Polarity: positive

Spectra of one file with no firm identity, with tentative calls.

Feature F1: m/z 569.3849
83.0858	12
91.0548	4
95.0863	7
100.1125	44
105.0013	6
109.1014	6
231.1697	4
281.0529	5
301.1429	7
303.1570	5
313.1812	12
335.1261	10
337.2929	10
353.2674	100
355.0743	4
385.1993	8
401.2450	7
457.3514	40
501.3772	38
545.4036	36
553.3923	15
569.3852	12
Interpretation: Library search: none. No confident formula. Low-mass fragments fit 109.1014 C8H13+, 100.1125 C6H14N+, 95.0863 C7H11+, 83.0858 C6H11+.

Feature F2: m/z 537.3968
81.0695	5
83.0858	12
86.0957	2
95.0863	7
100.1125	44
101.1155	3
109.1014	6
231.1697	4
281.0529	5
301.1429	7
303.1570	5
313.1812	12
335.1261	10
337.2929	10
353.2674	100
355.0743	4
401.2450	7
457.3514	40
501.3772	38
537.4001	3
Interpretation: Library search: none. No confident formula. Neutral losses: 2 H2O to 501.3772. Low-mass fragments fit 109.1014 C8H13+, 100.1125 C6H14N+, 95.0863 C7H11+, 83.0858 C6H11+, 81.0695 C6H9+.

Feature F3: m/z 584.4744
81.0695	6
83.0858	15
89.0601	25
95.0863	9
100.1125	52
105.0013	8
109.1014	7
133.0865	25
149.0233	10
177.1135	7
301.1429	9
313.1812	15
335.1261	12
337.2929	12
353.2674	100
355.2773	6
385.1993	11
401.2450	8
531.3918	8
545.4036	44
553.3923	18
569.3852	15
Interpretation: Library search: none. No confident formula. Low-mass fragments fit 109.1014 C8H13+, 100.1125 C6H14N+, 95.0863 C7H11+, 89.0601 C4H9O2+, 83.0858 C6H11+, 81.0695 C6H9+. Often a marker: 89.0601 (polyethylene glycol unit); isomers are possible.

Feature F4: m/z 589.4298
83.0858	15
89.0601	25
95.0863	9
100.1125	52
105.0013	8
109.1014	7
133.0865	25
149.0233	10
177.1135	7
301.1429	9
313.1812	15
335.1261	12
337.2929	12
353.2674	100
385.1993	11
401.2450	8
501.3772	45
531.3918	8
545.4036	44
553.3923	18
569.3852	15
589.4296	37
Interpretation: Best ion formula, uncertain: C30H62NaO9+. Confidence 0.58.
Annotated peaks: 83.0858 = C6H11+ | 89.0601 = C4H9O2+ | 95.0863 = C7H11+ | 109.1014 = C8H13+ | 133.0865 = C6H13O3+ | 149.0233 = C8H5O3+ | 177.1135 = C8H17O4+ | 353.2674 = C19H38NaO4+ | 501.3772 = C26H54NaO7+ (C4H8O2 lost) | 589.4296 = C30H62NaO9+ (precursor)
Ranked candidates for C30H62O9 [M+Na]+: CCCCCCCCCCCCCCOCCOCCOCCOCCOCCOCCOCCOCCO: 38% | not listed: 62%

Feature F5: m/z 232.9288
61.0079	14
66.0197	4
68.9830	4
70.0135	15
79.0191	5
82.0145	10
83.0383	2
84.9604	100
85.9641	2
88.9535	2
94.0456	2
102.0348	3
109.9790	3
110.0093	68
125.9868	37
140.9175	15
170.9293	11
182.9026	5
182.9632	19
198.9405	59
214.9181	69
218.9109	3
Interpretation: Reads as inorganic or metal-containing ion. Confidence 0.65.

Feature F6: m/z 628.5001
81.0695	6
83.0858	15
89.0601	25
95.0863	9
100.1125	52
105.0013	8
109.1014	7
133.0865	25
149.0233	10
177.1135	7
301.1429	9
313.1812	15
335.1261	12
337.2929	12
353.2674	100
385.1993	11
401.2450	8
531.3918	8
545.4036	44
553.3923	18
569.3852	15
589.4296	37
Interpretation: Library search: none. No confident formula. Low-mass fragments fit 109.1014 C8H13+, 100.1125 C6H14N+, 95.0863 C7H11+, 89.0601 C4H9O2+, 83.0858 C6H11+, 81.0695 C6H9+. Often a marker: 89.0601 (polyethylene glycol unit); isomers are possible.

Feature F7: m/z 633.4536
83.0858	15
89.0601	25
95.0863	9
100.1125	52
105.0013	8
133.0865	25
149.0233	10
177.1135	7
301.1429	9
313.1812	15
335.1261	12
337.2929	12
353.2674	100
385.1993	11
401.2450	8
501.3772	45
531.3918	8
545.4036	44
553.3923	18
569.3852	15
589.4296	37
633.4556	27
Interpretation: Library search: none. No confident formula. Low-mass fragments fit 100.1125 C6H14N+, 95.0863 C7H11+, 89.0601 C4H9O2+, 83.0858 C6H11+. Often a marker: 89.0601 (polyethylene glycol unit); isomers are possible.

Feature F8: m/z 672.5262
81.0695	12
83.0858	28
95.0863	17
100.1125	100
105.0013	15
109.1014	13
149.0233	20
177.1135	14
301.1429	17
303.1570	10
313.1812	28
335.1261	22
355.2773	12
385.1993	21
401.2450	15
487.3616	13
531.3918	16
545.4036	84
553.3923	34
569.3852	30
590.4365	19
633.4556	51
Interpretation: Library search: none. No confident formula. Low-mass fragments fit 109.1014 C8H13+, 100.1125 C6H14N+, 95.0863 C7H11+, 83.0858 C6H11+, 81.0695 C6H9+.

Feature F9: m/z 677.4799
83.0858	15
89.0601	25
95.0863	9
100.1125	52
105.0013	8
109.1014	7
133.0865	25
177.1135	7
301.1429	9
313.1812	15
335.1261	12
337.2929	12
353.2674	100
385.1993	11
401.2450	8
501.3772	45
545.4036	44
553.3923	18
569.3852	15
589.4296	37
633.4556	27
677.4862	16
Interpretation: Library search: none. No confident formula. Low-mass fragments fit 109.1014 C8H13+, 100.1125 C6H14N+, 95.0863 C7H11+, 89.0601 C4H9O2+, 83.0858 C6H11+. Often a marker: 89.0601 (polyethylene glycol unit); isomers are possible.

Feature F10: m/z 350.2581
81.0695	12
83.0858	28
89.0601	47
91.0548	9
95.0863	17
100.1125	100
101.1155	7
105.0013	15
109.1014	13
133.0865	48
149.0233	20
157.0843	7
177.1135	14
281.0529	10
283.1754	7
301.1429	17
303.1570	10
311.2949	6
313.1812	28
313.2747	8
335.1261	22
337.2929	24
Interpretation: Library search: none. No confident formula. Low-mass fragments fit 109.1014 C8H13+, 100.1125 C6H14N+, 95.0863 C7H11+, 91.0548 C7H7+, 89.0601 C4H9O2+, 83.0858 C6H11+, 81.0695 C6H9+. Often a marker: 89.0601 (polyethylene glycol unit); isomers are possible.

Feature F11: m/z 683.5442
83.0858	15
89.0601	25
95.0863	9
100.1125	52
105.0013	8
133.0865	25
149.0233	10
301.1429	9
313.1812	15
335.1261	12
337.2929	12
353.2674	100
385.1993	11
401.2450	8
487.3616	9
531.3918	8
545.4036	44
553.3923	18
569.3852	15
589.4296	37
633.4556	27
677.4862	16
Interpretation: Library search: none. No confident formula. Low-mass fragments fit 100.1125 C6H14N+, 95.0863 C7H11+, 89.0601 C4H9O2+, 83.0858 C6H11+. Often a marker: 89.0601 (polyethylene glycol unit); isomers are possible.

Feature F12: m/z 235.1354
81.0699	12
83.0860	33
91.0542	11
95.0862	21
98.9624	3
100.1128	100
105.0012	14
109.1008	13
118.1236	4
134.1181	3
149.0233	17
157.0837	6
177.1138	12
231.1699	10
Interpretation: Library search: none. No confident formula. Low-mass fragments fit 95.0862 C7H11+, 83.0860 C6H11+.

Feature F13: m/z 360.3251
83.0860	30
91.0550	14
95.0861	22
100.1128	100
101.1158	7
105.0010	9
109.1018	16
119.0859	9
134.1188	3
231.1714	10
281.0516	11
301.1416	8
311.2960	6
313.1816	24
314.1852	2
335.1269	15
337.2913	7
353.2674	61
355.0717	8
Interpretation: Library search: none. No confident formula. Low-mass fragments fit 119.0859 C9H11+, 109.1018 C8H13+, 100.1128 C6H14N+, 95.0861 C7H11+, 91.0550 C7H7+, 83.0860 C6H11+.

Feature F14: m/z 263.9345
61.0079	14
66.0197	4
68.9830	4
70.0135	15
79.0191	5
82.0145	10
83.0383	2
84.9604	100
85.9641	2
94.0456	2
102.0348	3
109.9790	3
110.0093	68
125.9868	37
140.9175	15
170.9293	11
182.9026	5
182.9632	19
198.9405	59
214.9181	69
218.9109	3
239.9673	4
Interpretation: Reads as inorganic or metal-containing ion. Confidence 0.65.

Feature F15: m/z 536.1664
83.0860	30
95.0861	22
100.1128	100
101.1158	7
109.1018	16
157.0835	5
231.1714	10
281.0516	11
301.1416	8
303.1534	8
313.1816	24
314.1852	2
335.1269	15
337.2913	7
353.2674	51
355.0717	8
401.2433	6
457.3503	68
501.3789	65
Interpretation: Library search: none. No confident formula. Low-mass fragments fit 109.1018 C8H13+, 100.1128 C6H14N+, 95.0861 C7H11+, 83.0860 C6H11+.

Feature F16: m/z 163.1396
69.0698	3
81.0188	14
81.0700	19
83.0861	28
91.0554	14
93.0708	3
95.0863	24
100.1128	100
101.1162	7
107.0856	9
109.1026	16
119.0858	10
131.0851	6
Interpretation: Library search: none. No confident formula.

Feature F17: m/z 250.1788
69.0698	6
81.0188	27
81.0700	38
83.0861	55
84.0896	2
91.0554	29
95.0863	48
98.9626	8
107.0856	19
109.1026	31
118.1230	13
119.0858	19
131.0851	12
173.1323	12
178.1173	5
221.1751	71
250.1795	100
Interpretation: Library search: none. No confident formula. Low-mass fragments fit 173.1323 C13H17+, 131.0851 C10H11+, 119.0858 C9H11+, 118.1230 C6H16NO+, 107.0856 C8H11+, 95.0863 C7H11+, 83.0861 C6H11+, 81.0700 C6H9+, 69.0698 C5H9+.

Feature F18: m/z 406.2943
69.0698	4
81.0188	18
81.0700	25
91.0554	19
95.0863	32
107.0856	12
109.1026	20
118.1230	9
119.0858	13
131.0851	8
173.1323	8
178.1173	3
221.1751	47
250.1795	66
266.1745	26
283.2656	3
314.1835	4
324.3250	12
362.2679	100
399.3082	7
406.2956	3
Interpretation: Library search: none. No confident formula. Low-mass fragments fit 173.1323 C13H17+, 131.0851 C10H11+, 119.0858 C9H11+, 118.1230 C6H16NO+, 107.0856 C8H11+, 95.0863 C7H11+, 91.0554 C7H7+, 81.0700 C6H9+. Often a marker: 91.0554 (benzyl or tropylium); isomers are possible.

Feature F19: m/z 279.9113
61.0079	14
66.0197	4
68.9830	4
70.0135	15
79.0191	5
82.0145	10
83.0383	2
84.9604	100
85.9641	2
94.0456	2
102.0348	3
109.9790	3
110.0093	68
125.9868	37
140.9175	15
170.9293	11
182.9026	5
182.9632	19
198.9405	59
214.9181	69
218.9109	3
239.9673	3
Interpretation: Reads as inorganic or metal-containing ion. Confidence 0.65.

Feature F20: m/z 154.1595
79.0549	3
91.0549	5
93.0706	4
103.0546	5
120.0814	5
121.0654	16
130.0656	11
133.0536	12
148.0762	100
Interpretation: Composition C10H20N+; not identified further. Some main peaks are unassigned, so the spectrum may be mixed.

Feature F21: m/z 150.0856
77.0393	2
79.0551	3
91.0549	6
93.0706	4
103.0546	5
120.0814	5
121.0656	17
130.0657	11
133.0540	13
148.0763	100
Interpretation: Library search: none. No confident formula.

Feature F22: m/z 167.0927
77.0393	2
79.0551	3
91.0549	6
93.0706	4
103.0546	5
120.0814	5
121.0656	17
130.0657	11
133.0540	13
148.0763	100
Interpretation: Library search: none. No confident formula.
